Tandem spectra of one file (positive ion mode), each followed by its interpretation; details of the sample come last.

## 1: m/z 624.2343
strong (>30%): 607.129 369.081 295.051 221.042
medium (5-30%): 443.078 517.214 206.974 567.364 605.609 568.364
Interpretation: Likely siloxane background ion. A better scan would help confirm this. RT 52.9 min.

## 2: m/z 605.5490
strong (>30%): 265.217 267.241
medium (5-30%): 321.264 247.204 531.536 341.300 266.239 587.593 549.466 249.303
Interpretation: Tentative composition C39H73O4+. RT 53.1 min.
Peak formulas, by exact mass: 247.204: C17H27O+; 265.217: C17H29O2+

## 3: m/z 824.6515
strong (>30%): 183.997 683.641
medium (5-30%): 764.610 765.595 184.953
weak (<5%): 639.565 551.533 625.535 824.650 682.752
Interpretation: Tentative composition C48H91NO7P+. Some main peaks are unassigned, so the spectrum may be mixed. RT 53.1 min.

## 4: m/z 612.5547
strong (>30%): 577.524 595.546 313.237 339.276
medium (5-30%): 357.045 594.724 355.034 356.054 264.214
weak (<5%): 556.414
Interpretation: Tentative composition C37H74NO5+. RT 53.1 min.

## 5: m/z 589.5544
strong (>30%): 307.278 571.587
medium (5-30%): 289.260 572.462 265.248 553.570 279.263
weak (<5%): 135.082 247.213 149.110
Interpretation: Composition C39H73O3+; not identified further. A better scan would help confirm this. Some main peaks are unassigned, so the spectrum may be mixed. RT 53.2 min.

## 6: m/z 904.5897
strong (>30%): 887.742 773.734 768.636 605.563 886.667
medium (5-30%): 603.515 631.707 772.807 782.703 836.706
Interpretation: Tentative composition C47H87NO13P+. Some main peaks are unassigned, so the spectrum may be mixed. RT 53.3 min.

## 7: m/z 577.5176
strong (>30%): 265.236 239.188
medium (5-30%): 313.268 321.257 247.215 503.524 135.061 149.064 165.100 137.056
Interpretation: Composition C37H69O4+; not identified further. A better scan would help confirm this. Some main peaks are unassigned, so the spectrum may be mixed. RT 53.3 min.

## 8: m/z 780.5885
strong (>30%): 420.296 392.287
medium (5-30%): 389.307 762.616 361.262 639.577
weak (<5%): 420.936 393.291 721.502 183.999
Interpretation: Composition C45H83NO7P+; not identified further. A better scan would help confirm this. RT 53.3 min.

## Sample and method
Source: Homo sapiens
Mass spectrometer: LTQ Orbitrap Velos
Preparation in this study: Lipids extracted from infected cells; LC-MS on LTQ Orbitrap Velos in positive ionization mode.
Time: 36 h post-infection
Strain: 2B4
Dose: MOI 5
Method: lipidomics, positive ionization, LTQ Orbitrap Velos
Treatment: icSARS-CoV delta ORF6 mutant infection
Material: cells
Dataset: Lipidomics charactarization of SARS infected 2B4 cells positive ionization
